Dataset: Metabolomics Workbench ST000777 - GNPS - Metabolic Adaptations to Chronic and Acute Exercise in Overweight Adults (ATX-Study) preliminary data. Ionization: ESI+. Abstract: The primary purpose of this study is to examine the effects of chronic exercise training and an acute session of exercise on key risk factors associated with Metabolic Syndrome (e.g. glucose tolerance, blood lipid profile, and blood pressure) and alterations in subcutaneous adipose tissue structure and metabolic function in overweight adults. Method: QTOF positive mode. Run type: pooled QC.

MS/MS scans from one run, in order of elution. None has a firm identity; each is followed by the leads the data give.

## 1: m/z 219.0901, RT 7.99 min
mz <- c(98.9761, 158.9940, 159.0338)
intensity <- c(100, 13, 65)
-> Likely metal adduct ion.

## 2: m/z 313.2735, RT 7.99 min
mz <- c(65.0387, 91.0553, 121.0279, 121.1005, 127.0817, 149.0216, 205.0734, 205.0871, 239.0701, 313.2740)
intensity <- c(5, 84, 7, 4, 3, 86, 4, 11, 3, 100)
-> The ion is C19H37O3+. A better scan would help confirm this.

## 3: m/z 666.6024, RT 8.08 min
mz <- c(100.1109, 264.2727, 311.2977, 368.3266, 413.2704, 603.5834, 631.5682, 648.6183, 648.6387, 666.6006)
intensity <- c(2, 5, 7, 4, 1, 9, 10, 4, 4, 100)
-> Ion C41H80NO5+, likely [M+NH4]+ of C41H76O5; structure open.

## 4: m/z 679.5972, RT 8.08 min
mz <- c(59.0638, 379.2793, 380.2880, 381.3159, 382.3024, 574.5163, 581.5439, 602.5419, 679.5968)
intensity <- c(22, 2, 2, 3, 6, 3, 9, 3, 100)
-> Best ion formula, uncertain: C41H79N2O5+. This ion alone may not settle the call.

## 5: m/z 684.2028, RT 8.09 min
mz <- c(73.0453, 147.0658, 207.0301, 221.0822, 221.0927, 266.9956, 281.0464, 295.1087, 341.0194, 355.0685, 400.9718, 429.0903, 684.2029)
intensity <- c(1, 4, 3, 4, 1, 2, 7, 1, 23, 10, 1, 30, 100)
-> Likely siloxane background ion.

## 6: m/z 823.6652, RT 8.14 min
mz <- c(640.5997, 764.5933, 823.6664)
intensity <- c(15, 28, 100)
assignment <- c(NA, "C43H84NNaO6P+ loss of C3H9N", "precursor")
-> [M+Na]+ of SM 41:1;O2, C46H93N2O6P.

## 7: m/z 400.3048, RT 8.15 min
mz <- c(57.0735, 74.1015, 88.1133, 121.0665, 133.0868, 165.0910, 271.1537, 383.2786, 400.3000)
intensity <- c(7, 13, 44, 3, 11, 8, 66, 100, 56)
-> Precursor loses NH3 to 383.2786. By mass alone: 133.0868 C6H13O3+.

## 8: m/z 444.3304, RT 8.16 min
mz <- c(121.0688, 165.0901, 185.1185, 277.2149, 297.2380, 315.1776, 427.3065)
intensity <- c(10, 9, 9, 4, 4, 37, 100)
assignment <- c(NA, NA, "C10H17O3+", NA, NA, NA, "C24H43O6+ loss of NH3")
-> Tentatively CC(C)(C)CC(C)(C)c1ccc(OCCOCCOCCOCCOCCO)cc1 (C24H42O6, [M+NH4]+). Class: Benzene and substituted derivatives. A better scan would help confirm this.
Structure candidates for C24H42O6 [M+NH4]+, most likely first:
  0.65 CC(C)(C)CC(C)(C)c1ccc(OCCOCCOCCOCCOCCO)cc1
  0.03 CCCCCC(C)(C)c1ccc(OCCOCCOCCOCCOCCO)cc1
  0.32 not listed

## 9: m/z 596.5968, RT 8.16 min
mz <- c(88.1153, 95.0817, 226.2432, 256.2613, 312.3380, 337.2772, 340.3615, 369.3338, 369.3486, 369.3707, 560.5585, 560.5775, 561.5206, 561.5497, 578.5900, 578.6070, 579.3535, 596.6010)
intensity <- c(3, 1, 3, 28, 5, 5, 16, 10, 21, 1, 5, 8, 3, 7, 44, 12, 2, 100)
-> Precursor loses H2O to 578.5900, 2 H2O to 560.5775.

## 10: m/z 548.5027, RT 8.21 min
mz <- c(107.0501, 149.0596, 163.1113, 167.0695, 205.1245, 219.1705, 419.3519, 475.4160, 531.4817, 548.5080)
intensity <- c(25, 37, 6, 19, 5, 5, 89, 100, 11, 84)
assignment <- c("C7H7O+", "C9H9O2+", "C11H15O+", NA, NA, NA, "C27H47O3+", "C31H55O3+ loss of C4H11N", "C35H63O3+ loss of NH3", "precursor")
-> [M+NH4]+ of C35H62O3; probably Irganox 1076, CCCCCCCCCCCCCCCCCCOC(=O)CCc1cc(C(C)(C)C)c(O)c(C(C)(C)C)c1 or a near isomer. Class: Fatty Acyls.
Structure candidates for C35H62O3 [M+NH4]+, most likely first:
  0.43 Irganox 1076, CCCCCCCCCCCCCCCCCCOC(=O)CCc1cc(C(C)(C)C)c(O)c(C(C)(C)C)c1
  0.03 octadecyl 3-(2,3-ditert-butyl-4-hydroxyphenyl)propanoate, CCCCCCCCCCCCCCCCCCOC(=O)CCc1ccc(O)c(C(C)(C)C)c1C(C)(C)C
  0.54 not listed

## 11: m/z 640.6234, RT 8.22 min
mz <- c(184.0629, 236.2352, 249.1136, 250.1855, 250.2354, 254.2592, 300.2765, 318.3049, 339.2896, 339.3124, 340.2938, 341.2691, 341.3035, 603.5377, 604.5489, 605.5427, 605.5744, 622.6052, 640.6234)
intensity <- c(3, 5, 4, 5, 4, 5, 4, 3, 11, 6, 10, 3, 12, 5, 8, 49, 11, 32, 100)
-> Best ion formula, uncertain: C40H82NO4+.

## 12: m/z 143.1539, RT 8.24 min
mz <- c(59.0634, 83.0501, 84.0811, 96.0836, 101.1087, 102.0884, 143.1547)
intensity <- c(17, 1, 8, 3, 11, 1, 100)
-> Best ion formula, uncertain: C8H19N2+. This ion alone may not settle the call.

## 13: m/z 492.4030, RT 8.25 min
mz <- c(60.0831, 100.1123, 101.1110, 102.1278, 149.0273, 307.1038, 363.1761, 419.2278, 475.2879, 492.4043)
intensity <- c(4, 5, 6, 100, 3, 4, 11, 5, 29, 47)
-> By mass alone: 102.1278 C6H16N+, 100.1123 C6H14N+. Formula candidates: C30H54NO4+ (score 0.26, explains 43%).

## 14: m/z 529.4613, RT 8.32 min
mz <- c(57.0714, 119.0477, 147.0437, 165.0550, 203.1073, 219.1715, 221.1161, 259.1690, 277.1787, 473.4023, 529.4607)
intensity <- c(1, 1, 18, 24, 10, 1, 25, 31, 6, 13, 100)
assignment <- c(NA, NA, "C9H7O2+", "C9H9O3+", "C13H15O2+", NA, NA, "C17H23O2+", NA, "C31H53O3+ loss of C4H8", "precursor")
-> [M+H]+ of C35H60O3; a weak lead is CCCCCCCCCCCCCCCCCCOC(=O)C=Cc1cc(C(C)(C)C)c(O)c(C(C)(C)C)c1 or something close to it. Class: Fatty Acyls.
Structure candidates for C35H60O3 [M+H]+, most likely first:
  0.69 CCCCCCCCCCCCCCCCCCOC(=O)C=Cc1cc(C(C)(C)C)c(O)c(C(C)(C)C)c1
  0.31 not listed

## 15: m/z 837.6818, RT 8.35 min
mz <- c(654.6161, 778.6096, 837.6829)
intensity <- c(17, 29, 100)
assignment <- c(NA, "C44H86NNaO6P+ loss of C3H9N", "precursor")
-> Likely the lipid SM 42:1;O2 (C47H95N2O6P, [M+Na]+).

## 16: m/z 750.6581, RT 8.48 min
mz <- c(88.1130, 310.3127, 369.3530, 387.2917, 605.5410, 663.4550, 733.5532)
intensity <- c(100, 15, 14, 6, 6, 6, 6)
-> By mass alone: 88.1130 C5H14N+. Formula candidates: C46H88NO6+ (score 0.39, explains 83%).

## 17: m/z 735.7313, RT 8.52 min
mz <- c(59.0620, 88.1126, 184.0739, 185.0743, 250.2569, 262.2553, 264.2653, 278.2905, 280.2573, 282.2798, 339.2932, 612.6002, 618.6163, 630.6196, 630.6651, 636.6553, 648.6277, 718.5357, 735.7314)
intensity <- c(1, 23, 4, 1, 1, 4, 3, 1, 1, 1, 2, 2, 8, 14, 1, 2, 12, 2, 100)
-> By mass alone: 88.1126 C5H14N+. Formula candidates: C47H95N2O3+ (score 0.12, explains 45%).

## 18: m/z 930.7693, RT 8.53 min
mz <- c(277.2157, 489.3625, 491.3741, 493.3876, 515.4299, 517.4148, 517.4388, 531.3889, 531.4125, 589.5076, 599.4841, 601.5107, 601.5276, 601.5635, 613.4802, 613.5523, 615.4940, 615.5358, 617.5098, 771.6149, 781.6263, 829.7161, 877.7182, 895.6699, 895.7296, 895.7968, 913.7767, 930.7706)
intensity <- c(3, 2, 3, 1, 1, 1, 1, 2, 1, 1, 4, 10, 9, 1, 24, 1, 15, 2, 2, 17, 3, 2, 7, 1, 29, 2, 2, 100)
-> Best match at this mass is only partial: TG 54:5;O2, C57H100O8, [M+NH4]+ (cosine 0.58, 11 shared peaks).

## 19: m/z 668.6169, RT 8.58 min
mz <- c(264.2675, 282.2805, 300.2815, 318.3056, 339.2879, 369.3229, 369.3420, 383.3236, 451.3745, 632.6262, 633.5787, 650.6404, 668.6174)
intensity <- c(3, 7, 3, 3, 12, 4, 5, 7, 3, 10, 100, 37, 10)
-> The ion is C41H82NO5+. A better scan would help confirm this.
